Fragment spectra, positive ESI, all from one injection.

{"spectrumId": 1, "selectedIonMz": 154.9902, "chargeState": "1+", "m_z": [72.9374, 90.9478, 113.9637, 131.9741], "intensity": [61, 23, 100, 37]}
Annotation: Reads as inorganic or metal-containing ion. (p = 0.80). Retention 1.2 min.

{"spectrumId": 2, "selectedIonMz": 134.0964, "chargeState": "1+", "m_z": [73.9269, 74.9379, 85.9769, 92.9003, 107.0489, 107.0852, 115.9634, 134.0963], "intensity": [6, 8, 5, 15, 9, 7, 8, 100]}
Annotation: Tentative composition C9H12N+. May be an in-source fragment. Retention 1.9 min.

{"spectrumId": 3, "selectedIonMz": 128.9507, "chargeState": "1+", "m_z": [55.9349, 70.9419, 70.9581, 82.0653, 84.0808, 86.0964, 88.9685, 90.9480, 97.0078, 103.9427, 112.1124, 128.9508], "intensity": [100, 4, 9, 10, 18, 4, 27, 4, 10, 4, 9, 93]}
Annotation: Reads as inorganic or metal-containing ion. (p = 0.80). Retention 1.5 min.

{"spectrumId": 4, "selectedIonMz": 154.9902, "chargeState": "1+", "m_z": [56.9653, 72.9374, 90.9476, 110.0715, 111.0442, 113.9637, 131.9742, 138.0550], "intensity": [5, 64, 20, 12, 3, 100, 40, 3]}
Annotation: Reads as inorganic or metal-containing ion. (p = 0.80). Retention 0.7 min.

{"spectrumId": 5, "selectedIonMz": 233.1496, "chargeState": "1+", "m_z": [56.0500, 74.0603, 84.0809, 86.0965, 97.0766, 132.1020, 187.1439, 188.0933, 215.1386, 233.1493], "intensity": [6, 100, 5, 20, 3, 25, 15, 5, 4, 5], "ann": ["C3H6N+", "C3H8NO+", "C5H10N+", "C5H12N+", "", "C6H14NO2+", "C9H19N2O2+", "", "", "C10H21N2O4+ precursor"]}
Annotation: Ion C10H21N2O4+, likely [M+H]+ of C10H20N2O4; structure open. Class: Carboxylic acids and derivatives. (p = 0.98). Retention 0.6 min.
Structure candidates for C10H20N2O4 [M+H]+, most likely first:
0.30 Threonylleucine, CC(C)CC(NC(=O)C(N)C(C)O)C(=O)O
0.10 Thr-Ile, CCC(C)C(NC(=O)C(N)C(C)O)C(=O)O
0.60 other

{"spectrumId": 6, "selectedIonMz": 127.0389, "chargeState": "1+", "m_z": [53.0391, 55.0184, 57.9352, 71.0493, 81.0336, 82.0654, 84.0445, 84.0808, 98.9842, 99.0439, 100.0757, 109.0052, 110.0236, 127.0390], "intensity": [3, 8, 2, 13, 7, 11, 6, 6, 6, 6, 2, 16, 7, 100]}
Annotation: Losses from the precursor: CO to 99.0439, CH2O2 to 81.0336, C2H2O3 to 53.0391. Small ions: 99.0439 C5H7O2+, 81.0336 C5H5O+, 71.0493 C4H7O+, 55.0184 C3H3O+, 53.0391 C4H5+. Formula: undetermined. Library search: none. Retention 0.6 min.

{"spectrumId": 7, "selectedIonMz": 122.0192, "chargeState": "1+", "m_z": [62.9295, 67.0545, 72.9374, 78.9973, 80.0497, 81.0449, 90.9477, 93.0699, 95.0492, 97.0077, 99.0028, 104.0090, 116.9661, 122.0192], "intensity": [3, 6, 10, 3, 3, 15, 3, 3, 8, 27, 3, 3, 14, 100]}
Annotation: Losses from the precursor: H2O to 104.0090. Formula: undetermined. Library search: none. Retention 0.8 min.

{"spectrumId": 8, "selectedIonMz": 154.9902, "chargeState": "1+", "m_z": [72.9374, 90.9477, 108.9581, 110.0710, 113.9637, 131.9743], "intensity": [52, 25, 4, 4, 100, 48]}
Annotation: Reads as inorganic or metal-containing ion. (p = 0.80). Retention 1.8 min.

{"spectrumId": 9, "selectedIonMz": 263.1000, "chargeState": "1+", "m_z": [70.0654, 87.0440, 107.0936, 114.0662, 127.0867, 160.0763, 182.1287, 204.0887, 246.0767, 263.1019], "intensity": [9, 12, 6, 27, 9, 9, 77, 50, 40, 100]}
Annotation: Small ions: 127.0867 C6H11N2O+, 114.0662 C4H8N3O+, 87.0440 C4H7O2+, 70.0654 C4H8N+. Formula: undetermined. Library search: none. Retention 0.6 min.

{"spectrumId": 10, "selectedIonMz": 364.2227, "chargeState": "1+", "m_z": [57.9583, 84.0811, 121.1013, 149.8308, 167.1066, 318.2170, 364.2238], "intensity": [4, 8, 10, 5, 53, 9, 100], "ann": ["", "C5H10N+", "C9H13+", "", "C10H15O2+", "C18H28N3O2+", "C19H30N3O4+ precursor"]}
Annotation: Tentative composition C19H30N3O4+. A better scan would help confirm this. (p = 0.81). Retention 0.6 min.

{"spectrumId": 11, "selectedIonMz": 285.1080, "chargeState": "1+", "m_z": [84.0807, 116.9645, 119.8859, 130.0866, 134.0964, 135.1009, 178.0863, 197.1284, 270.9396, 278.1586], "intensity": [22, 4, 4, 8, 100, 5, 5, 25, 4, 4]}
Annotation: Candidate ion formulas, none certain: C12H17N2O6+, score 0.73. If right, neutral C12H16N2O6, [M+H]+. Assuming C12H17N2O6+: peaks explained: 197.1284 C10H17N2O2+, 178.0863 C10H12NO2+, 134.0964 C9H12N+, 130.0866 C6H12NO2+, 84.0807 C5H10N+. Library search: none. Retention 1.9 min.

{"spectrumId": 12, "selectedIonMz": 194.1176, "chargeState": "1+", "m_z": [58.0657, 107.0492, 112.8438, 117.0840, 135.0441, 194.1176], "intensity": [15, 2, 2, 2, 53, 100], "ann": ["C3H8N+", "", "", "", "C8H7O2+", "C11H16NO2+ precursor"]}
Annotation: [M]+ of C11H16NO2; best candidate, uncertain: (4-carboxyphenyl)methyl-trimethylazanium, C[N+](C)(C)Cc1ccc(C(=O)O)cc1. (p = 0.58). Retention 1.2 min.
Structure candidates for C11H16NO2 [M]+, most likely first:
0.58 (4-carboxyphenyl)methyl-trimethylazanium, C[N+](C)(C)Cc1ccc(C(=O)O)cc1
0.06 (3-carboxyphenyl)methyl-trimethylazanium, C[N+](C)(C)Cc1cccc(C(=O)O)c1
0.36 other

{"spectrumId": 13, "selectedIonMz": 250.0709, "chargeState": "1+", "m_z": [134.0964, 136.0621, 180.0655, 190.0497, 204.0648, 208.0606, 232.0615, 250.0702], "intensity": [4, 3, 14, 11, 3, 100, 22, 69], "ann": ["C9H12N+", "", "C9H10NO3+", "C10H8NO3+", "", "C10H10NO4+", "", "C12H12NO5+ precursor"]}
Annotation: Ion C12H12NO5+, likely [M+H]+ of C12H11NO5; structure open. (p = 0.84). Retention 0.6 min.

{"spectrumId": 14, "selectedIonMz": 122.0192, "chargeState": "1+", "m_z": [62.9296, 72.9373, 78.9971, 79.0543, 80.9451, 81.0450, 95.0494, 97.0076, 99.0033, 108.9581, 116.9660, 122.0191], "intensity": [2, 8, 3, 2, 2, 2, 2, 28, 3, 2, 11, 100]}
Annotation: Formula: undetermined. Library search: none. Retention 1.3 min.

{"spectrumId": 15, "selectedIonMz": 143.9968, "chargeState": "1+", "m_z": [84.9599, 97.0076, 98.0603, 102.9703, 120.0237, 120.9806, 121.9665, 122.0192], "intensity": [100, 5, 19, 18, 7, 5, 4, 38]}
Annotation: Reads as inorganic or metal-containing ion. A better scan would help confirm this. (p = 0.78). Retention 1.0 min.

{"spectrumId": 16, "selectedIonMz": 178.0862, "chargeState": "1+", "m_z": [50.0431, 58.0656, 58.9274, 91.0545, 106.0646, 108.0445, 119.0493, 132.0443, 132.0808, 136.0387, 150.0915, 160.0392, 160.0763, 178.0854], "intensity": [5, 18, 7, 10, 13, 10, 17, 33, 13, 7, 15, 100, 8, 71], "ann": ["", "C3H8N+", "", "C7H7+", "C7H8N+", "C6H6NO+", "C8H7O+", "C8H6NO+", "C9H10N+", "C7H6NO2+", "C9H12NO+", "", "C10H10NO+", "C10H12NO2+ precursor"]}
Annotation: Composition C10H12NO2+; not identified further. May be an in-source fragment. (p = 0.98). Retention 0.7 min.

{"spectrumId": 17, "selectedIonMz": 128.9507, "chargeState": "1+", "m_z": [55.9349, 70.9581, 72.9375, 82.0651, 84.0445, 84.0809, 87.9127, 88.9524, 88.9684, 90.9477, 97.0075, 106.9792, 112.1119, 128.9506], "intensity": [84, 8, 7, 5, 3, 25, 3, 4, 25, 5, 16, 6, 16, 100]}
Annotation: Reads as inorganic or metal-containing ion. (p = 0.80). Retention 0.9 min.

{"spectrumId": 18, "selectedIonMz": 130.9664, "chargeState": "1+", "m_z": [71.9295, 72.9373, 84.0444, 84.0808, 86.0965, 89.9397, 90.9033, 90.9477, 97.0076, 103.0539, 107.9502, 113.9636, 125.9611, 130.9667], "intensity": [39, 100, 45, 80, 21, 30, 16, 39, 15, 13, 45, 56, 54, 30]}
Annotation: Reads as inorganic or metal-containing ion. (p = 0.80). Retention 0.6 min.

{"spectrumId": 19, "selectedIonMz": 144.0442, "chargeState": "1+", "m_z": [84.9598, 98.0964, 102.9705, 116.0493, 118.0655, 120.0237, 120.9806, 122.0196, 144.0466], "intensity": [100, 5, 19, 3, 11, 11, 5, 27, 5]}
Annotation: Tentative composition C9H6NO+. A better scan would help confirm this. Some main peaks are unassigned, so the spectrum may be mixed. Retention 1.5 min.

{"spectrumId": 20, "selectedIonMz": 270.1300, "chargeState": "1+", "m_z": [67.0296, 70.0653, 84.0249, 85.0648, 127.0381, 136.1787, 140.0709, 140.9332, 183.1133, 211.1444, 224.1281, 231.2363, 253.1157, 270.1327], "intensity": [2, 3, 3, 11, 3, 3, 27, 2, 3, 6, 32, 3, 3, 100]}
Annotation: Small ions: 85.0648 C5H9O+, 70.0653 C4H8N+, 67.0296 C3H3N2+. Formula: undetermined. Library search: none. Retention 0.7 min.

{"spectrumId": 21, "selectedIonMz": 190.0499, "chargeState": "1+", "m_z": [53.9180, 86.0965, 130.1225, 155.0814, 156.0894, 157.0921, 162.0551, 162.0919, 190.0503], "intensity": [5, 9, 8, 9, 29, 7, 100, 9, 34], "ann": ["", "", "", "", "", "", "C9H8NO2+", "", "C10H8NO3+ precursor"]}
Annotation: Ion C10H8NO3+, likely [M+H]+ of C10H7NO3; structure open. (p = 0.86). Retention 0.7 min.
Structure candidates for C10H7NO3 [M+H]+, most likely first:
0.49 Kynurenic acid, O=C(O)c1cc(=O)c2ccccc2[nH]1
0.51 other

{"spectrumId": 22, "selectedIonMz": 321.1065, "chargeState": "1+", "m_z": [70.0653, 74.0879, 84.0812, 261.0846, 303.0963, 303.1346, 321.1056], "intensity": [6, 3, 17, 77, 6, 5, 100], "ann": ["C4H8N+", "", "C5H10N+", "C11H14N2NaO4+", "C13H16N2NaO5+", "", "C13H18N2NaO6+ precursor"]}
Annotation: Tentative composition C13H18N2NaO6+. A better scan would help confirm this. (p = 0.73). Retention 0.6 min.

{"spectrumId": 23, "selectedIonMz": 194.1176, "chargeState": "1+", "m_z": [58.0656, 107.0489, 135.0440, 194.1177], "intensity": [19, 3, 61, 100], "ann": ["C3H8N+", "C7H7O+", "C8H7O2+", "C11H16NO2+ precursor"]}
Annotation: [M]+ of C11H16NO2; best candidate, uncertain: (4-carboxyphenyl)methyl-trimethylazanium, C[N+](C)(C)Cc1ccc(C(=O)O)cc1. (p = 0.58). Retention 1.7 min.
Structure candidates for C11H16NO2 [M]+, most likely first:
0.58 (4-carboxyphenyl)methyl-trimethylazanium, C[N+](C)(C)Cc1ccc(C(=O)O)cc1
0.06 (3-carboxyphenyl)methyl-trimethylazanium, C[N+](C)(C)Cc1cccc(C(=O)O)c1
0.36 other

{"spectrumId": 24, "selectedIonMz": 197.1283, "chargeState": "1+", "m_z": [84.0808, 130.0864, 134.0964, 197.1284], "intensity": [31, 12, 100, 13], "ann": ["C5H10N+", "C6H12NO2+ (piece *CCCCC(N)C(=O)O)", "C9H12N+", "C10H17N2O2+ precursor"]}
Annotation: Likely alpha-Amino-1H-pyrrole-1-hexanoic acid, NC(CCCCn1cccc1)C(=O)O (C10H16N2O2, [M+H]+). Class: Carboxylic acids and derivatives. (p = 0.72). Retention 1.9 min.
Structure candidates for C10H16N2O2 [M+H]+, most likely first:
0.72 alpha-Amino-1H-pyrrole-1-hexanoic acid, NC(CCCCn1cccc1)C(=O)O
0.28 other

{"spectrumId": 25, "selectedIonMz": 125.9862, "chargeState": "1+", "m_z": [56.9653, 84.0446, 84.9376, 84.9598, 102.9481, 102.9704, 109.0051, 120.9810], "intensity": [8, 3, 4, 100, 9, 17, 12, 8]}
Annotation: Reads as inorganic or metal-containing ion. (p = 0.80). Retention 1.0 min.

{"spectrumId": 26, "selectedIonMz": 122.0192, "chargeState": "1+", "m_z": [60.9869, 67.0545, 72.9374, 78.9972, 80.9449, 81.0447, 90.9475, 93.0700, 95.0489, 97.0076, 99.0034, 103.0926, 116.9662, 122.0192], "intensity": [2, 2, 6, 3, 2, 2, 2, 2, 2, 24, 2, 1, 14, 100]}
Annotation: Formula: undetermined. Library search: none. Retention 1.9 min.

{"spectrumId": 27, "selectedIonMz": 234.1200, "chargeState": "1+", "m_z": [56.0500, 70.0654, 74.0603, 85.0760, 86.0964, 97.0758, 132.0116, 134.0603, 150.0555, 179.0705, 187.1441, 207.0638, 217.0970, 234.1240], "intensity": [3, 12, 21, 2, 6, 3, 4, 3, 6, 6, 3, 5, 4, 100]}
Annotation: Small ions: 97.0758 C5H9N2+, 86.0964 C5H12N+, 85.0760 C4H9N2+, 74.0603 C3H8NO+, 70.0654 C4H8N+, 56.0500 C3H6N+. Formula: undetermined. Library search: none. Retention 0.6 min.

{"spectrumId": 28, "selectedIonMz": 180.0655, "chargeState": "1+", "m_z": [80.0393, 82.0653, 84.0807, 108.0445, 111.8825, 118.1429, 124.0756, 134.0598, 134.0967, 135.0664, 137.0599, 152.0707, 162.0552, 180.0652], "intensity": [3, 4, 3, 6, 3, 3, 4, 7, 18, 5, 12, 14, 23, 100], "ann": ["", "C5H8N+", "", "C6H6NO+", "", "", "C7H10NO+", "C8H8NO+", "", "", "C8H9O2+", "C8H10NO2+", "C9H8NO2+", "C9H10NO3+ precursor"]}
Annotation: Ion C9H10NO3+, likely [M+H]+ of C9H9NO3; structure open. (p = 0.77). Retention 0.6 min.
Structure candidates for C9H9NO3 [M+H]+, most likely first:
0.18 Adrenochrome, CN1CC(O)C2=CC(=O)C(=O)C=C21
0.15 N-(3,4-dihydroxyphenyl)prop-2-enamide, C=CC(=O)Nc1ccc(O)c(O)c1
0.09 N-(4-hydroxyphenyl)-2-oxopropanamide, CC(=O)C(=O)Nc1ccc(O)cc1
0.03 N-(4-methoxyphenyl)-2-oxoacetamide, COc1ccc(NC(=O)C=O)cc1
0.55 other

{"spectrumId": 29, "selectedIonMz": 264.0864, "chargeState": "1+", "m_z": [84.0810, 87.0441, 103.9614, 114.0660, 127.0868, 148.0762, 160.0760, 176.0705, 182.1286, 204.0650, 214.7562, 222.0757, 246.0766, 264.0858], "intensity": [5, 20, 6, 7, 6, 6, 27, 22, 100, 19, 5, 29, 22, 41], "ann": ["C5H10N+", "C4H7O2+", "", "", "", "C9H10NO+", "C10H10NO+", "C10H10NO2+", "", "C11H10NO3+", "", "C11H12NO4+", "C13H12NO4+", "C13H14NO5+ precursor"]}
Annotation: Tentative composition C13H14NO5+. Another ion of the same compound would help confirm this. (p = 0.62). Retention 0.7 min.

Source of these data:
Source: Mus musculus
Acquired on: Q Exactive
Preparation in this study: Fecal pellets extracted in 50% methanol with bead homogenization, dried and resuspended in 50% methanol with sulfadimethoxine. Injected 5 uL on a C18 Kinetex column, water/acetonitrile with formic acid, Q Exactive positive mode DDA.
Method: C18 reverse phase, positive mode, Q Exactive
Strain: C57BL/6N
Latitude and longitude as deposited: 40.10 N, 107.25 W
Setting: normal light:dark cycle
Social defeat: SD
Time: day 48
Material: feces
Treatment: vehicle (borate-buffered saline)
Dataset: ONR Primary - Stool
MassIVE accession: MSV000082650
